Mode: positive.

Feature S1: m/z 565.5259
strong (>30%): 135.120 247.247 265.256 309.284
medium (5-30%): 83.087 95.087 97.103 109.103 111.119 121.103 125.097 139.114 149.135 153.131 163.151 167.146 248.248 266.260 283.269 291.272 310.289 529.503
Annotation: Composition C36H69O4+; not identified further. Some main peaks are unassigned, so the spectrum may be mixed. RT 8.8 min.

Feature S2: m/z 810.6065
strong (>30%): 184.078 [C12H10NO+] 335.303
medium (5-30%): 89.062 133.090 146.985 [C4H4O4P+] 177.117 185.081 291.276 307.272 309.286 336.306 625.523 749.524 750.531 751.541 808.598 810.613
weak (<5%): 292.280 603.549 626.536 627.544 807.536
Annotation: Probably PC 38:4, C46H84NO8P, as [M+H]+. RT 9.0 min.

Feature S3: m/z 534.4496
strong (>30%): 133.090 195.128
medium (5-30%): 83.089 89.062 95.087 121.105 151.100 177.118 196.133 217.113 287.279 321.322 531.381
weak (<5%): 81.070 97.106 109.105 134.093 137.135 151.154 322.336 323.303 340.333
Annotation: Ion formula probably C33H60NO4+. Some main peaks are unassigned, so the spectrum may be mixed. RT 9.1 min.

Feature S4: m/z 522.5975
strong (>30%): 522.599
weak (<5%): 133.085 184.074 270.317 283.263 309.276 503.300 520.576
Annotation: Ion formula probably C36H76N+. RT 10.3 min.

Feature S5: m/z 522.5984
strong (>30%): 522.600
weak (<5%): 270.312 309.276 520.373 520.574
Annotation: Ion formula probably C36H76N+. RT 11.5 min.

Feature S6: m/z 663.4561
strong (>30%): 439.209 [C26H32O4P+] 495.266 [C30H40O4P+] 551.330 [C34H48O4P+] 607.394 [C38H56O4P+ (loss of C4H8)]
medium (5-30%): 440.203 496.270 497.270 552.331 553.339 [C34H50O4P+] 608.395 663.452 [C42H64O4P+ precursor]
weak (<5%): 495.191
Annotation: Likely Tris(2,4-di-tert-butylphenyl)phosphate, CC(C)(C)c1ccc(OP(=O)(Oc2ccc(C(C)(C)C)cc2C(C)(C)C)Oc2ccc(C(C)(C)C)cc2C(C)(C)C)c(C(C)(C)C)c1 (C42H63O4P, [M+H]+). Likely class: Organic phosphoric acids and derivatives. A better scan would help confirm this. RT 11.6 min.
Structure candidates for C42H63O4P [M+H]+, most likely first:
  72% Tris(2,4-di-tert-butylphenyl)phosphate, CC(C)(C)c1ccc(OP(=O)(Oc2ccc(C(C)(C)C)cc2C(C)(C)C)Oc2ccc(C(C)(C)C)cc2C(C)(C)C)c(C(C)(C)C)c1
  28% not listed

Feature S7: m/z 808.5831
strong (>30%): 146.983 184.075 283.264 [C18H35O2+] 309.281 [C20H37O2+] 625.516 749.508 [C41H75NaO8P+ (loss of C3H9N)] 751.523 [C41H77NaO8P+ (loss of C3H7N)] 808.586 [C44H84NNaO8P+ precursor]
medium (5-30%): 86.096 [C5H12N+] 226.953 307.261 310.284 603.538 604.540 605.552 606.556 624.564 626.519 627.533 628.536 750.514 752.529
Annotation: Ion formula probably C44H84NNaO8P+. Likely class: Glycerophospholipids. RT 12.2 min.

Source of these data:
Species: Leptospira
Mass spectrometer: maXis
Sample: method: C18 RP-UHPLC, maXis Impact, positive mode; medium: EMJH; extract: 2.5 mL culture volume extracted
Keywords: seed grants, leptospira
